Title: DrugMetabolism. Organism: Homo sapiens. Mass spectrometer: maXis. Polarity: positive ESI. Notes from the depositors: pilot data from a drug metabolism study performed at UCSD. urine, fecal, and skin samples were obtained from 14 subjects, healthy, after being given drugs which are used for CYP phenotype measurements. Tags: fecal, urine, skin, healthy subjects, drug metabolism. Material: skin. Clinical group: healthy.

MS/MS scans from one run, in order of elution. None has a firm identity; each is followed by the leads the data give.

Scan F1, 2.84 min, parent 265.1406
(123.0800,2%) (C8H11O+) | (129.0668,1%) |
(135.0772,1%) | (139.0610,1%) |
(145.1017,1%) (C11H13+) | (147.0197,1%) |
(149.0963,2%) (C10H13O+) | (167.1050,2%) (C10H15O2+ (loss of C5H6O2)) |
(175.1263,1%) | (185.1162,1%) (C10H17O3+ (loss of C5H4O)) |
(193.0413,1%) | (207.0980,1%) |
(207.1353,3%) (C13H19O2+ (loss of C2H2O2)) | (209.1162,11%) (C12H17O3+ (loss of C3H4O)) |
(213.1280,1%) | (229.1598,1%) |
(244.0728,2%) | (248.1106,1%) |
(249.1461,5%) | (250.1586,1%) |
(263.1295,2%) | (265.1414,100%) (C15H21O4+ precursor)
Interpretation: Ion C15H21O4+, likely [M+H]+ of C15H20O4; structure open. A better scan would help confirm this. (p = 0.78).
Possible structures for C15H20O4 [M+H]+ (probability): Gamma-CEHC, Cc1c(O)cc2c(c1C)OC(C)(CCC(=O)O)CC2: 32%; Cc1cc(O)c(C)c2c1OC(C)(CCC(=O)O)CC2: 14%; none of these: 54%

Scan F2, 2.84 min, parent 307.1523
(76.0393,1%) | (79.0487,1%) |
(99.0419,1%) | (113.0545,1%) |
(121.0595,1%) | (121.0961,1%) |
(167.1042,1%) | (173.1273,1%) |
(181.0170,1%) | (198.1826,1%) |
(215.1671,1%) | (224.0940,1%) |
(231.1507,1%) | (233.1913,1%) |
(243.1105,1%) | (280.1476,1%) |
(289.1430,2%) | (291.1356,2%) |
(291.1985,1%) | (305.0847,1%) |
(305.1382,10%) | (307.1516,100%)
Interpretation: Ion formula probably C15H24NaO5+. A better scan would help confirm this.

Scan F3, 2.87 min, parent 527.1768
(125.0580,2%) | (153.0543,4%) |
(155.0706,3%) | (181.0481,100%) (C9H9O4+) |
(182.0510,14%) | (183.0551,2%) |
(185.0793,30%) (C9H13O4+) | (186.0873,3%) |
(199.0582,10%) (C9H11O5+) | (265.1407,12%) (C15H21O4+) |
(266.1423,3%) | (267.1581,2%) |
(275.0914,2%) | (283.1506,5%) (C15H23O5+) |
(325.0908,11%) (C15H17O8+) | (326.0955,2%) |
(343.0552,1%) | (343.1031,13%) (C15H19O9+) |
(344.1102,4%) | (524.2841,2%) |
(525.1911,1%) | (525.2653,3%)
Interpretation: Tentatively COc1cc(C(=O)OCC2OC(Oc3cc(OC)c(OC)c(OC)c3)C(O)C(O)C2O)cc(OC)c1O or a related isomer (C24H30O13, [M+H]+). Likely class: Tannins. (p = 0.53).
Possible structures for C24H30O13 [M+H]+ (probability): COc1cc(C(=O)OCC2OC(Oc3cc(OC)c(OC)c(OC)c3)C(O)C(O)C2O)cc(OC)c1O: 12%; COc1cc(OC)c(OC2OC(COC(=O)c3cc(OC)c(O)c(OC)c3)C(O)C(O)C2O)c(OC)c1 (in silico): 4%; none of these: 84%

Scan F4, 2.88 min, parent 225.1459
(127.1115,5%) (C8H15O+ (loss of C5H6O2)) | (136.1198,4%) |
(137.0932,13%) | (138.0955,5%) |
(141.0871,3%) | (147.0802,4%) (C10H11O+ (loss of C3H10O2)) |
(148.0803,3%) | (149.0938,7%) (C10H13O+ (loss of C3H8O2)) |
(151.1067,4%) | (161.1337,4%) |
(179.0815,4%) | (185.0688,5%) |
(189.0076,4%) | (189.1320,7%) |
(198.0923,4%) | (204.0890,4%) |
(206.1550,4%) | (207.0940,6%) |
(207.1359,56%) (C13H19O2+ (loss of H2O)) | (208.1395,8%) |
(209.1528,12%) | (225.1450,100%) (C13H21O3+ precursor)
Interpretation: Ion C13H21O3+, likely [M+H]+ of C13H20O3; structure open. A better scan would help confirm this. (p = 0.87)

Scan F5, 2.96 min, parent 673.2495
(155.0691,1%) | (163.0747,1%) |
(177.0887,1%) | (181.0482,100%) (C9H9O4+) |
(182.0524,10%) | (189.0900,1%) |
(199.0580,11%) (C9H11O5+) | (287.1299,1%) |
(299.1272,1%) | (313.0920,3%) |
(313.1388,1%) | (325.0949,5%) |
(326.0966,1%) | (331.1529,13%) (C19H23O5+) |
(332.1535,2%) | (343.1030,29%) (C15H19O9+) |
(343.1521,3%) | (344.1063,4%) |
(345.1036,2%) | (421.1650,2%) |
(439.1785,2%)
Interpretation: Ion formula probably C34H41O14+. (p = 0.88)

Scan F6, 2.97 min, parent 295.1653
(107.0846,3%) | (121.0372,11%) |
(125.0578,4%) (C7H9O2+) | (149.1301,4%) |
(159.0586,4%) | (167.1377,4%) |
(173.1354,4%) | (177.1297,3%) |
(183.1028,3%) | (191.1385,3%) |
(193.0973,3%) | (193.1222,4%) |
(204.1378,5%) (C13H18NO+ (loss of C2H5NO3)) | (222.1193,3%) |
(259.1365,5%) | (277.1546,100%) (C15H21N2O3+ (loss of H2O)) |
(278.1574,21%) | (279.1609,3%) |
(293.1361,4%) | (293.1680,4%) |
(293.2135,3%) | (295.1633,65%) (C15H23N2O4+ precursor)
Interpretation: Ion formula probably C15H23N2O4+. A better scan would help confirm this. (p = 0.83)

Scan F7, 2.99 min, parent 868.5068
(125.0584,1%) (C7H9O2+) | (233.0816,1%) (C13H13O4+) |
(426.2632,1%) (C26H36NO4+) | (451.1961,1%) |
(789.3276,1%) | (825.2382,1%) |
(868.5057,100%) (C45H74NO15+ precursor)
Interpretation: Ion formula probably C45H74NO15+. (p = 0.53)

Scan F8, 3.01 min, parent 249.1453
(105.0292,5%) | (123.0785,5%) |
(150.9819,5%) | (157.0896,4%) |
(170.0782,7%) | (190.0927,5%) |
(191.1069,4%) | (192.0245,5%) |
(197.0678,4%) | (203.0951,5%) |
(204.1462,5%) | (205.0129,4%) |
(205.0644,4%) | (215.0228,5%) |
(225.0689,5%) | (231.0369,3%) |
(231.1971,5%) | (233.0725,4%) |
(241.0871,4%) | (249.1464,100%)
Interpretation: Ion formula probably C13H22NaO3+. Another ion of the same compound would help confirm this.
